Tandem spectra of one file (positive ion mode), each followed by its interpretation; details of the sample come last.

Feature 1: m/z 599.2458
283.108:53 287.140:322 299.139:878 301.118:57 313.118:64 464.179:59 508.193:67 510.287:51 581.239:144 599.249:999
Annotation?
Losses from the precursor: H2O to 581.239. Ion C33H35N4O7+, likely [M+H]+ of C33H34N4O7; structure open. Confidence 0.79. RT 0.4 min.

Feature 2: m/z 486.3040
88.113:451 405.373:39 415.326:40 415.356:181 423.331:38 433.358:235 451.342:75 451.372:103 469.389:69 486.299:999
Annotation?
Low-mass fragments fit 88.113 C5H14N+. Formula: undetermined. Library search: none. RT 0.9 min.

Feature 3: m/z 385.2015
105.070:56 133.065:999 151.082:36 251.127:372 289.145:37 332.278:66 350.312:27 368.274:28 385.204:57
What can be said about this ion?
Ion C23H29O5+, likely [M+H]+ of C23H28O5; structure open. Confidence 0.85. RT 1.0 min.

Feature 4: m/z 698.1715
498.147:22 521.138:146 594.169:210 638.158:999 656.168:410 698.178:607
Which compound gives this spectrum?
Losses from the precursor: C2H2O to 656.168, C2H4O2 to 638.158. Formula: undetermined. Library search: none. RT 0.9 min.

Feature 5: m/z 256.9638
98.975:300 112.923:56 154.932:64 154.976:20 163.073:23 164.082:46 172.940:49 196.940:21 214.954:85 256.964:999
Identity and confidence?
Reads as inorganic or metal-containing ion. Confidence 0.80. RT 0.2 min.

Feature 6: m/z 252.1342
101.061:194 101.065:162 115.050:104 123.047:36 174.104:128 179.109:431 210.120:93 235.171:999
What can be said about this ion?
Low-mass fragments fit 115.050 C4H7N2O2+, 101.061 C5H9O2+. Formula: undetermined. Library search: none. RT 0.5 min.

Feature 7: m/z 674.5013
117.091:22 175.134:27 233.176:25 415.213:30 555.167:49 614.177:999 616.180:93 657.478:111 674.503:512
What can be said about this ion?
Losses from the precursor: NH3 to 657.478. Ion formula probably C33H72NO12+. Some main peaks are unassigned, so the spectrum may be mixed. RT 0.9 min.

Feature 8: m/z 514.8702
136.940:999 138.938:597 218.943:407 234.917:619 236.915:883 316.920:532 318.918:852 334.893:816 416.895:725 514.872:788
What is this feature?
Reads as inorganic or metal-containing ion. Confidence 0.80. RT 0.5 min.

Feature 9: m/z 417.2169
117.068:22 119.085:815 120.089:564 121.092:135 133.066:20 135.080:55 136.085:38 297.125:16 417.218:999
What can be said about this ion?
Tentative formulas, best first: C26H29N2O3+ 0.17. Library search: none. RT 0.6 min.

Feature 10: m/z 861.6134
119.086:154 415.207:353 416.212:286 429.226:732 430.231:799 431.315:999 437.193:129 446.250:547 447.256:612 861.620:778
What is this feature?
Ion formula probably C54H85O8+. Another ion of the same compound would help confirm this. Confidence 0.54. RT 0.8 min.

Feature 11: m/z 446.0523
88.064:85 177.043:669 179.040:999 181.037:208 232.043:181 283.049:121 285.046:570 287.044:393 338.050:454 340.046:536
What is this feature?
Tentative formulas, best first: C12H20N3O11S2+ 0.09. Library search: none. RT 0.3 min.

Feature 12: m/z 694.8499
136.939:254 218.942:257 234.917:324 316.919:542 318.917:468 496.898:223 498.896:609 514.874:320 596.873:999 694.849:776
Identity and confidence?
Reads as inorganic or metal-containing ion. Confidence 0.80. RT 0.5 min.

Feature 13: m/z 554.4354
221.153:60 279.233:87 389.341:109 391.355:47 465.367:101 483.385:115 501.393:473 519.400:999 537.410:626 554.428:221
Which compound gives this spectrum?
Losses from the precursor: NH3 to 537.410, H2O + NH3 to 519.400. Formula: undetermined. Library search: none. RT 1.2 min.

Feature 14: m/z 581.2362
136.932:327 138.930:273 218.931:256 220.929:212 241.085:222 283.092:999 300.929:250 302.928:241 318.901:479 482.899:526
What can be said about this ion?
The ion is C33H33N4O6+. Another ion of the same compound would help confirm this. RT 0.4 min.

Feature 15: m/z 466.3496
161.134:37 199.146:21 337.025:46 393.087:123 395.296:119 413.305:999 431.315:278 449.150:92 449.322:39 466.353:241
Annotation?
Losses from the precursor: H2O + NH3 to 431.315. Ion C27H48NO5+, likely [M+NH4]+ of C27H44O5; structure open. Confidence 0.86. RT 0.5 min.

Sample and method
Organism or sample type: Homo sapiens
Clinical group: Coats disease
Study: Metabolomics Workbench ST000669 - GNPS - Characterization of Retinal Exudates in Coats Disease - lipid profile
